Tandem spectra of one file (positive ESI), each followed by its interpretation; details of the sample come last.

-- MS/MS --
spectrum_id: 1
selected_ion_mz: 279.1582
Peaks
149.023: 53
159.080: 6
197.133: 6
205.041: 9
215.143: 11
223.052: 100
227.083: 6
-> Ion C16H23O4+, likely [M+H]+ of C16H22O4; structure open. Observed at 12.1 min.

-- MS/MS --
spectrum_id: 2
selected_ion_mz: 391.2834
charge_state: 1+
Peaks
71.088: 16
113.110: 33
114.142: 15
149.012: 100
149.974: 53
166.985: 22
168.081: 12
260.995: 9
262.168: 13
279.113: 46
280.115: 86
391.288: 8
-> Composition C24H39O4+; not identified further. This scan alone may not settle the call. Much of the strong signal is not assigned to this ion. Observed at 12.2 min.

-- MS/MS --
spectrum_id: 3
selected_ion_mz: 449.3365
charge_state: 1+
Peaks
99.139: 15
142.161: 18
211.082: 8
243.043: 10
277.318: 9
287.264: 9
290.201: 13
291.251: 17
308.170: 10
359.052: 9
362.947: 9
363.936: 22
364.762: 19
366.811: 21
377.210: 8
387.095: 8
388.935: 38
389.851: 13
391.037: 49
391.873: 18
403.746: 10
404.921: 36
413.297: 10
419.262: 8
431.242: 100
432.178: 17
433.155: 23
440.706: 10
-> Best ion formula, uncertain: C26H45N2O4+. This scan alone may not settle the call. Much of the strong signal is not assigned to this ion. Observed at 12.3 min.

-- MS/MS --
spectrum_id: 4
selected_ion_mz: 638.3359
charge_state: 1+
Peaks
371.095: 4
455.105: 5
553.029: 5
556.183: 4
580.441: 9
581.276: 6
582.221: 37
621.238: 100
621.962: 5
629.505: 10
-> Best ion formula, uncertain: C33H54NO7P2+. This ion alone may not settle the call. Much of the strong signal is not assigned to this ion. Observed at 12.3 min.

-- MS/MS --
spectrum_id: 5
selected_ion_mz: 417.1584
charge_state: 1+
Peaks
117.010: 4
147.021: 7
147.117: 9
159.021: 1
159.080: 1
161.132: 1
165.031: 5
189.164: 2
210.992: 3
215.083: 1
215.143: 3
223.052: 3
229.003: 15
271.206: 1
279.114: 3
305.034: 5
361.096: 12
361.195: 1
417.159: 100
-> Tentatively CC(C)(C)c1ccc(OP2OCC3(COP(O)OC3)CO2)c(C(C)(C)C)c1 (C19H30O6P2, [M+H]+). Estimated probability 0.58. Observed at 12.5 min.
Peak assignments: 147.021 C5H8O3P+; 147.117 C11H15+; 159.021 C6H8O3P+; 159.080 C11H11O+; 161.132 C12H17+; 189.164 C14H21+; 210.992 C5H9O5P2+; 215.083 C10H16O3P+; 215.143 C15H19O+; 223.052 C11H12O3P+; 229.003 C5H11O6P2+; 279.114 C15H20O3P+; 305.034 C11H15O6P2+; 361.096 C15H23O6P2+ (loss of C4H8); 417.159 precursor
Structure candidates for C19H30O6P2 [M+H]+, most likely first: CC(C)(C)c1ccc(OP2OCC3(COP(O)OC3)CO2)c(C(C)(C)C)c1 (0.58); something else (0.42)

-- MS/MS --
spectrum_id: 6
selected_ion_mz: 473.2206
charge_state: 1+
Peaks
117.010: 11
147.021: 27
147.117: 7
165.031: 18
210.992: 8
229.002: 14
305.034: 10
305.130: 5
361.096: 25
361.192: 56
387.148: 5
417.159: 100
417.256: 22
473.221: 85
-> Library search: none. Formula: undetermined. Losses from the precursor: C4H8 to 417.159. Low-mass fragments fit 147.117 C11H15+. Observed at 12.5 min.

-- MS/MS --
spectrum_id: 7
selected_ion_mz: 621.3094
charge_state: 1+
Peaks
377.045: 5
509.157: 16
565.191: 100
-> Best ion formula, uncertain: C33H51O7P2+. This scan alone may not settle the call. Much of the strong signal is not assigned to this ion. Observed at 12.9 min.

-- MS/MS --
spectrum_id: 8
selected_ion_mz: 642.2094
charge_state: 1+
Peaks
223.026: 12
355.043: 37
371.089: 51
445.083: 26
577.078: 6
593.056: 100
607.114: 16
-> Reads as siloxane background ion. This scan alone may not settle the call. Estimated probability 0.93. Observed at 12.9 min.

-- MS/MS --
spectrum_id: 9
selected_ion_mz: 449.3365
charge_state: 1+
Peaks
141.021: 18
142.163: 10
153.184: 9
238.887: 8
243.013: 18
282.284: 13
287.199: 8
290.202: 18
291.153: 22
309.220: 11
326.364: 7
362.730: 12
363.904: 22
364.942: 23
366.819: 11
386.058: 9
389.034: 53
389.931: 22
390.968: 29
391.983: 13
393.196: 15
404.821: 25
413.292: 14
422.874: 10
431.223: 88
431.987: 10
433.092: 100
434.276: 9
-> Composition C26H45N2O4+; not identified further. This scan alone may not settle the call. Much of the strong signal is not assigned to this ion. Observed at 13.0 min.

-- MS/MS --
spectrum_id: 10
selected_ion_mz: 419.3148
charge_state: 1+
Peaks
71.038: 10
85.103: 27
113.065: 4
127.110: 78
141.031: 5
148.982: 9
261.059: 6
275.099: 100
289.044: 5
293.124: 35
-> Best ion formula, uncertain: C26H43O4+. This scan alone may not settle the call. Much of the strong signal is not assigned to this ion. Observed at 13.1 min.

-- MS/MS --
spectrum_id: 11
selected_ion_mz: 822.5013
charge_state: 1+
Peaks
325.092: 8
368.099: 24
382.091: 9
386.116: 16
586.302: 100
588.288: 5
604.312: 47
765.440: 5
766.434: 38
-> Ion C48H69N3NaO7+, likely [M+Na]+ of C48H69N3O7; structure open. This scan alone may not settle the call. Estimated probability 0.83. Observed at 13.6 min.
Peak assignments: 368.099 C20H15N3NaO3+; 604.312 C36H43N3NaO4+
Structure candidates for C48H69N3O7 [M+Na]+, most likely first: CC(C)(C)c1cc(Cn2c(=O)n(Cc3cc(C(C)(C)C)c(O)c(C(C)(C)C)c3)c(=O)n(Cc3cc(C(C)(C)C)c(O)c(C(C)(C)CO)c3)c2=O)cc(C(C)(C)C)c1O (in silico) (0.05); CC(C)(C)c1cc(Cn2c(=O)n(Cc3cc(C(C)(C)C)c(O)c(C(C)(C)C)c3)c(=O)n(C(O)c3cc(C(C)(C)C)c(O)c(C(C)(C)C)c3)c2=O)cc(C(C)(C)C)c1O (in silico) (0.03); CC(C)(C)c1cc(Cn2c(=O)n(Cc3cc(C(C)(C)C)c(O)c(C(C)(C)C)c3)c(=O)n(Cc3cc(C(C)(C)C)c(O)c(C(C)(C)C)c3O)c2=O)cc(C(C)(C)C)c1O (in silico) (0.03); something else (0.89)

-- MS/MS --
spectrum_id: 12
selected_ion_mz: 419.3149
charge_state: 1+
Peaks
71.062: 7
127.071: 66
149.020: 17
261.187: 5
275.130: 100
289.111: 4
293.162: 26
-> Composition C26H43O4+; not identified further. This scan alone may not settle the call. Much of the strong signal is not assigned to this ion. Observed at 13.7 min.

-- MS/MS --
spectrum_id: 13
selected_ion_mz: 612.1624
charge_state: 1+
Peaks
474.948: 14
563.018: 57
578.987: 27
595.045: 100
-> Reads as siloxane background ion. This scan alone may not settle the call. Estimated probability 0.93. Observed at 14.0 min.

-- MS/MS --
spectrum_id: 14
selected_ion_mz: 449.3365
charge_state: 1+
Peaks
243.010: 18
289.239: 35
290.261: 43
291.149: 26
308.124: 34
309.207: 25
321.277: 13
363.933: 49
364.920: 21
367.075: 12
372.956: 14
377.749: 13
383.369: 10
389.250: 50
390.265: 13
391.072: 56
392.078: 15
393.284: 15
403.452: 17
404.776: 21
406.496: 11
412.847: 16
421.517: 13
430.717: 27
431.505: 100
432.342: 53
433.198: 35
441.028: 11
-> Best ion formula, uncertain: C26H45N2O4+. This scan alone may not settle the call. Much of the strong signal is not assigned to this ion. Observed at 14.0 min.

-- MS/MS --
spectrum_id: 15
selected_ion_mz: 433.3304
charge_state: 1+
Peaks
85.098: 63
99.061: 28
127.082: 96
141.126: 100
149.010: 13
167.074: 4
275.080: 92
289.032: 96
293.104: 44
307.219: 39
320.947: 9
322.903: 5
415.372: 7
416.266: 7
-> Best ion formula, uncertain: C27H45O4+. Much of the strong signal is not assigned to this ion. Observed at 14.0 min.

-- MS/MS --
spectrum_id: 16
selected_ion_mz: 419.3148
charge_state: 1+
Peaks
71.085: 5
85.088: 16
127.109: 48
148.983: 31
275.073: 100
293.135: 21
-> Composition C26H43O4+; not identified further. This scan alone may not settle the call. Much of the strong signal is not assigned to this ion. Observed at 14.1 min.

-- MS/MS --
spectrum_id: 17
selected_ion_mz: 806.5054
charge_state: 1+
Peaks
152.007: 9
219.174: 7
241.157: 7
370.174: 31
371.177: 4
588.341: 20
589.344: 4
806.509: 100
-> [M+Na]+ of C48H69N3O6; a weak lead is CC(C)Cc1cc(Cn2c(=O)n(Cc3cc(CC(C)C)c(O)c(C(C)(C)C)c3)c(=O)n(Cc3cc(CC(C)C)c(O)c(C(C)(C)C)c3)c2=O)cc(C(C)(C)C)c1O or something close to it. Class: Benzene and substituted derivatives. Estimated probability 0.51. Observed at 14.2 min.
Peak assignments: 152.007 C3H3N3NaO3+; 219.174 C15H23O+; 241.157 C15H22NaO+; 370.174 C18H25N3NaO4+; 806.509 precursor
Structure candidates for C48H69N3O6 [M+Na]+, most likely first: Irganox 3114, CC(C)(C)c1cc(Cn2c(=O)n(Cc3cc(C(C)(C)C)c(O)c(C(C)(C)C)c3)c(=O)n(Cc3cc(C(C)(C)C)c(O)c(C(C)(C)C)c3)c2=O)cc(C(C)(C)C)c1O (0.30); CC(C)Cc1cc(Cn2c(=O)n(Cc3cc(CC(C)C)c(O)c(C(C)(C)C)c3)c(=O)n(Cc3cc(CC(C)C)c(O)c(C(C)(C)C)c3)c2=O)cc(C(C)(C)C)c1O (0.03); something else (0.67)

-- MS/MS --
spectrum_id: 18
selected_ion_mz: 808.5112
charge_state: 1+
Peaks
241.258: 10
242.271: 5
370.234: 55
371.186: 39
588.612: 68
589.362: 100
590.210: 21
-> Best ion formula, uncertain: C48H69N3NaO6+. What was isolated is the M+2 isotope of that ion. Estimated probability 0.67. Observed at 14.3 min.

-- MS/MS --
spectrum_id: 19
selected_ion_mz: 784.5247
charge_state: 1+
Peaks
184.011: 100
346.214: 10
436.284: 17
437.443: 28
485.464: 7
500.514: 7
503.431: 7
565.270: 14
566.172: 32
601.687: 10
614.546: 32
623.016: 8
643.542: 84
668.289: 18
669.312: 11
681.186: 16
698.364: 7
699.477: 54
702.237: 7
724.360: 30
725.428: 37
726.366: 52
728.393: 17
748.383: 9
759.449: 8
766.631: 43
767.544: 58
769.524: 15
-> Best ion formula, uncertain: C48H70N3O6+. This ion alone may not settle the call. Observed at 14.3 min.

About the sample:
Organism: Homo sapiens
Preparation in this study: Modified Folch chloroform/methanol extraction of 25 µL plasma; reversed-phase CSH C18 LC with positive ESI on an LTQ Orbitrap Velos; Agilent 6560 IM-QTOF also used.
Extract: modified Folch chloroform/methanol
Material: plasma
Method: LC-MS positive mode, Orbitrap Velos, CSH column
Project: From prevention to disease perturbations: A multi-omic assessment of exercise and myocardial infarctions
